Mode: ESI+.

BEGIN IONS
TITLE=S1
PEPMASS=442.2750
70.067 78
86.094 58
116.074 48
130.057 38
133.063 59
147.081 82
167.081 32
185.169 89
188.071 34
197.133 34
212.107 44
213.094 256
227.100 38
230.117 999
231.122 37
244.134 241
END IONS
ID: Tentative composition C25H36N3O4+. This spectrum alone may not be enough to confirm it. Estimated probability 0.58. RT = 108 s.
Annotated peaks: 70.067 C4H8N+; 147.081 C10H11O+; 212.107 C14H14NO+; 230.117 C14H16NO2+; 244.134 C15H18NO2+ (C10H18N2O2 lost)

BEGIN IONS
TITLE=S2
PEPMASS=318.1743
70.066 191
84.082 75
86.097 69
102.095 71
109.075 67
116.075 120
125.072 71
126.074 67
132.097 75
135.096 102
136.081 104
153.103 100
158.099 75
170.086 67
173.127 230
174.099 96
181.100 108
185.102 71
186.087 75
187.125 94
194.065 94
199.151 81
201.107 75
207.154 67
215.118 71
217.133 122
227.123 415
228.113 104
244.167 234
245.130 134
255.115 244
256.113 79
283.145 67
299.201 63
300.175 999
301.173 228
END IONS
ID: Tentative composition C18H24NO4+. This scan alone may not settle the call. Some main peaks are unassigned, so the spectrum may be mixed. RT = 123 s

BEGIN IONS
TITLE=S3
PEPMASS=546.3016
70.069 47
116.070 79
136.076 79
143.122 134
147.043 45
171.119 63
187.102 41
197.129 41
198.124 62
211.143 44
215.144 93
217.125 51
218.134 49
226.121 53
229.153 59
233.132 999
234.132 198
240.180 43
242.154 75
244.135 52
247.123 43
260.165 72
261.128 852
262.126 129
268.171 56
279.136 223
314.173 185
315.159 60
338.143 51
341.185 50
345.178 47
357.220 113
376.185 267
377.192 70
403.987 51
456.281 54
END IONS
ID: [M+H]+ of C27H39N5O7; a weak lead is CC(N)C(=O)NC(C(=O)N1CCCC1C(=O)NC(Cc1ccc(O)cc1)C(=O)N1CCCC1C(=O)O)C(C)C or something close to it. Class: Polypeptides. Estimated probability 0.52. RT = 144 s.
Chance of each structure for C27H39N5O7 [M+H]+: CC(N)C(=O)NC(C(=O)N1CCCC1C(=O)NC(Cc1ccc(O)cc1)C(=O)N1CCCC1C(=O)O)C(C)C: 33%; not listed: 67%
Annotated peaks: 116.070 C5H10NO2+; 136.076 C8H10NO+; 147.043 C9H7O2+; 171.119 C13H15+; 197.129 C10H17N2O2+; 198.124 C9H16N3O2+; 211.143 C11H19N2O2+; 215.144 C15H19O+; 226.121 C15H16NO+; 229.153 C11H21N2O3+; 233.132 C18H17+; 234.132 C10H20NO5+; 240.180 C11H22N5O+; 242.154 C16H20NO+; 244.135 C15H18NO2+; 247.123 C17H15N2+; 260.165 C16H22NO2+; 261.128 C19H17O+; 262.126 C11H20NO6+; 268.171 C18H22NO+; 315.159 C19H23O4+

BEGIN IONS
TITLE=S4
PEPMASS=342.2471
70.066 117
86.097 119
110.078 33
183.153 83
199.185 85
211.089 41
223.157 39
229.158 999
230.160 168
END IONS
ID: Tentative composition C22H32NO2+. This scan alone may not settle the call. Estimated probability 0.68. RT = 144 s.
Annotated peaks: 70.066 C4H8N+; 86.097 C5H12N+; 229.158 C16H21O+ (C6H11NO lost)

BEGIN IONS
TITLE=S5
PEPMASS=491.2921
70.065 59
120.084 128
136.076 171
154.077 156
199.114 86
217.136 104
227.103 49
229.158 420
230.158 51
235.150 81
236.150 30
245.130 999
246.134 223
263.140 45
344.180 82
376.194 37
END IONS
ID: Ion C25H39N4O6+, likely [M+H]+ of C25H38N4O6; structure open. Estimated probability 0.89. RT = 154 s.
Chance of each structure for C25H38N4O6 [M+H]+: tyrosyl-l-valyl-l-prolyl-l-leucine, CC(C)CC(NC(=O)C1CCCN1C(=O)C(NC(=O)C(N)Cc1ccc(O)cc1)C(C)C)C(=O)O: 36%; CCC(C)C(NC(=O)C1CCCN1C(=O)C(NC(=O)C(N)Cc1ccc(O)cc1)C(C)C)C(=O)O (in silico): 10%; not listed: 54%
Annotated peaks: 70.065 C4H8N+; 136.076 C8H10NO+; 199.114 C14H15O+; 217.136 C13H17N2O+; 227.103 C10H15N2O4+; 229.158 C16H21O+; 235.150 C18H19+; 263.140 C14H19N2O3+

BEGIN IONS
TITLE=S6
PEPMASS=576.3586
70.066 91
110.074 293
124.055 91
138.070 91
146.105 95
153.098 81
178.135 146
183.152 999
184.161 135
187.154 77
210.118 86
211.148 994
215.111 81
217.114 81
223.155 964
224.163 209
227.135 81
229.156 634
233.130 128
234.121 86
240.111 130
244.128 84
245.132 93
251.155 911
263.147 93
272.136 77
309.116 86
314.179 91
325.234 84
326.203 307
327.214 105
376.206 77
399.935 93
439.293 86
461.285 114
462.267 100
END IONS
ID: Ion C28H46N7O6+, likely [M+H]+ of C28H45N7O6; structure open. Class: Polypeptides. Estimated probability 0.94. RT = 154 s.
Chance of each structure for C28H45N7O6 [M+H]+: CC(C)CC(NC(=O)C1CCCN1C(=O)C(CC(C)C)NC(=O)C(N)Cc1cnc[nH]1)C(=O)N1CCCC1C(=O)O: 30%; CCC(C)C(NC(=O)C1CCCN1C(=O)C(NC(=O)C(N)Cc1cnc[nH]1)C(C)CC)C(=O)N1CCCC1C(=O)O (in silico): 4%; CCC(C)C(NC(=O)C(N)Cc1cnc[nH]1)C(=O)N1CCCC1C(=O)NC(CC(C)C)C(=O)N1CCCC1C(=O)O (in silico): 3%; not listed: 63%
Annotated peaks: 70.066 C4H8N+; 178.135 C10H16N3+; 187.154 C8H19N4O+; 210.118 C5H16N5O4+; 211.148 C16H19+; 227.135 C6H19N4O5+; 229.156 C11H21N2O3+; 234.121 C7H16N5O4+; 245.132 C19H17+; 251.155 C17H19N2+; 272.136 C10H18N5O4+; 326.203 C11H28N5O6+; 462.267 C23H36N5O5+ (C5H10N2O lost)

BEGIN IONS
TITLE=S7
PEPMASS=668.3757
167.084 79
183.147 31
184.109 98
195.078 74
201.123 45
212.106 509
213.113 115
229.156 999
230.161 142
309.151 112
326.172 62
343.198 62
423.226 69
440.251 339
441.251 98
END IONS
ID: Tentative composition C29H50N9O9+. Estimated probability 0.81. RT = 156 s.
Annotated peaks: 167.084 C13H11+; 184.109 C8H14N3O2+; 195.078 C9H11N2O3+; 201.123 C9H17N2O3+; 212.106 C14H14NO+; 229.156 C11H21N2O3+

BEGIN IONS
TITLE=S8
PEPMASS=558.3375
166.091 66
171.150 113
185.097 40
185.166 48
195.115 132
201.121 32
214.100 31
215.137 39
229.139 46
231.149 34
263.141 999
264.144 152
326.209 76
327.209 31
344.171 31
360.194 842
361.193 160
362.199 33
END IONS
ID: Tentative composition C28H44N7O5+. This ion alone may not settle the call. Estimated probability 0.70. RT = 158 s.
Annotated peaks: 171.150 C9H19N2O+; 185.097 C13H13O+; 185.166 C10H21N2O+; 229.139 C8H17N6O2+; 360.194 C19H26N3O4+ (C9H18N4O lost)

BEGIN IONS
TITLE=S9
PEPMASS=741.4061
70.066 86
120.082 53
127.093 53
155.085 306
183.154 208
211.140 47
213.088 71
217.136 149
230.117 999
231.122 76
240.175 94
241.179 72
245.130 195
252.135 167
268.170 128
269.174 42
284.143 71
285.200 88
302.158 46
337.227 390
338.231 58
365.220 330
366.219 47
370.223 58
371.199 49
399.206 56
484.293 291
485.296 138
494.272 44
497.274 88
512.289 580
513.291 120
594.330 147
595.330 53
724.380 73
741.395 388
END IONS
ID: [M+H]+ of C36H52N8O9; a weak lead is CCC(C)C(NC(=O)C1CCCN1C(=O)CNC(=O)C1CCCN1C(=O)C(N)Cc1ccccc1)C(=O)N1CCCC1C(=O)NC(CC(N)=O)C(=O)O or something close to it. Estimated probability 0.53. RT = 163 s.
Chance of each structure for C36H52N8O9 [M+H]+: CCC(C)C(NC(=O)C1CCCN1C(=O)CNC(=O)C1CCCN1C(=O)C(N)Cc1ccccc1)C(=O)N1CCCC1C(=O)NC(CC(N)=O)C(=O)O: 53%; CC(C)CC(NC(=O)C1CCCN1C(=O)CNC(=O)C1CCCN1C(=O)C(N)Cc1ccccc1)C(=O)N1CCCC1C(=O)NC(CC(N)=O)C(=O)O (in silico): 3%; not listed: 44%
Annotated peaks: 70.066 C4H8N+; 120.082 C8H10N+; 155.085 C12H11+; 252.135 C12H18N3O3+; 741.395 precursor

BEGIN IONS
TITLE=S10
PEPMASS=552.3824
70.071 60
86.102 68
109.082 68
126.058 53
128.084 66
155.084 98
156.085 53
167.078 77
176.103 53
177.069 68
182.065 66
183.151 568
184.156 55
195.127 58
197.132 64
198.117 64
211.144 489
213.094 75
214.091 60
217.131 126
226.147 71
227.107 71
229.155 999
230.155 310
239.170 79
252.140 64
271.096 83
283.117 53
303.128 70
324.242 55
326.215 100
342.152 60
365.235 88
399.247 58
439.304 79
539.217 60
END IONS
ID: Ion C28H50N5O6+, likely [M+H]+ of C28H49N5O6; structure open. This scan alone may not settle the call. Estimated probability 0.79. RT = 177 s.
Chance of each structure for C28H49N5O6 [M+H]+: CC(C)CC(N)C(=O)N1CCCC1C(=O)NC(CC(C)C)C(=O)N1CCCC1C(=O)NC(CC(C)C)C(=O)O: 8%; CCC(C)C(N)C(=O)N1CCCC1C(=O)NC(C(=O)N1CCCC1C(=O)NC(C(=O)O)C(C)CC)C(C)CC (in silico): 3%; not listed: 89%
Annotated peaks: 155.084 C12H11+; 176.103 C6H14N3O3+; 177.069 C14H9+; 183.151 C10H19N2O+; 197.132 C15H17+; 211.144 C11H19N2O2+; 217.131 C8H17N4O3+; 227.107 C15H15O2+; 229.155 C11H21N2O3+; 230.155 C15H20NO+; 239.170 C8H23N4O4+; 252.140 C17H18NO+; 303.128 C11H19N4O6+; 324.242 C16H30N5O2+; 399.247 C20H35N2O6+ (C8H15N3 lost)

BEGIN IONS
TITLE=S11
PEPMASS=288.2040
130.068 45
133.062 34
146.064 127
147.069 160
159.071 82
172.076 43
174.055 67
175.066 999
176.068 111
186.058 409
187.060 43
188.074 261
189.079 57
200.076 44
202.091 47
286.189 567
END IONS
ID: Probably not a sample metabolite as such: magnesium adduct ion, MgC14H29N2ONa+. Estimated probability 0.58. RT = 280 s

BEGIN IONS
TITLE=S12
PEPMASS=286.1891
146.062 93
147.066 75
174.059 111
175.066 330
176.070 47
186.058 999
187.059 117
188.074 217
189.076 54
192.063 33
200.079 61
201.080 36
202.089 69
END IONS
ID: Probably not a sample metabolite as such: calcium adduct ion, CaC17H28N+. This scan alone may not settle the call. Estimated probability 0.69. RT = 297 s

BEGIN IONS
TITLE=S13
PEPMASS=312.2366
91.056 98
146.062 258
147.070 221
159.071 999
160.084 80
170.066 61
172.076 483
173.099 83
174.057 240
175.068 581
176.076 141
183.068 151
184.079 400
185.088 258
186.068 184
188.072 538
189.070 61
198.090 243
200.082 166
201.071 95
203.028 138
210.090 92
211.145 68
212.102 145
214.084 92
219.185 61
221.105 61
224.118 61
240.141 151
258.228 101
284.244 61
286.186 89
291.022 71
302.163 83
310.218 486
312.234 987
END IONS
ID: Tentative composition C21H30NO+. This scan alone may not settle the call. Some main peaks are unassigned, so the spectrum may be mixed. RT = 300 s

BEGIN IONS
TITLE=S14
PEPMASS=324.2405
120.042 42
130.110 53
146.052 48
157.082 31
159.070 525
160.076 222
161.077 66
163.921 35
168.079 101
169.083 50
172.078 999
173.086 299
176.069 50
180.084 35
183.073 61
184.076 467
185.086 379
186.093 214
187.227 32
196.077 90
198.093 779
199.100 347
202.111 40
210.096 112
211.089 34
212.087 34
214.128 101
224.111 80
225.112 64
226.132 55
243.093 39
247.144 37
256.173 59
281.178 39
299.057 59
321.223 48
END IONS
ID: Probably not a sample metabolite as such: calcium adduct ion, CaC17H36N2O+. Estimated probability 0.70. RT = 316 s

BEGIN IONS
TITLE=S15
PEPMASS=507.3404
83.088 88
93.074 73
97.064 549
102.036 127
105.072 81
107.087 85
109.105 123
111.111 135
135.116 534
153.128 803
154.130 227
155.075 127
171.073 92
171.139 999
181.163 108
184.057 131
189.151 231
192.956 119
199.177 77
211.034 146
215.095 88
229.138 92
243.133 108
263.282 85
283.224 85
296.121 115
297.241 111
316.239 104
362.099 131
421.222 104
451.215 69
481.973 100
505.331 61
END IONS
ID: Tentative composition C26H49O9+. What was isolated is the M+2 isotope of that ion. Estimated probability 0.60. RT = 320 s

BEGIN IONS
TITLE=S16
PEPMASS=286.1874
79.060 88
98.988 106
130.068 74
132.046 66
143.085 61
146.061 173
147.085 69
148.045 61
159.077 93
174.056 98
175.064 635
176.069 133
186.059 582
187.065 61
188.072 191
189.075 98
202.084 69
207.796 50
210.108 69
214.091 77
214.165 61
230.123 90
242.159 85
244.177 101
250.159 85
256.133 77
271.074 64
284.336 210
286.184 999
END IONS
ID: Probably not a sample metabolite as such: calcium adduct ion, CaC17H28N+. This scan alone may not settle the call. Estimated probability 0.67. RT = 328 s

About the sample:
Organism: Pseudomonas aeruginosa
MS platform: microTOF LC
Study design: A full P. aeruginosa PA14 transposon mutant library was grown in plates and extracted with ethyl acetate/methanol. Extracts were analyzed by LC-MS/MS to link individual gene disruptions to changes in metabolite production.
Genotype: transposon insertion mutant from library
Strain: PA14
Extract: ethyl acetate/methanol
Title: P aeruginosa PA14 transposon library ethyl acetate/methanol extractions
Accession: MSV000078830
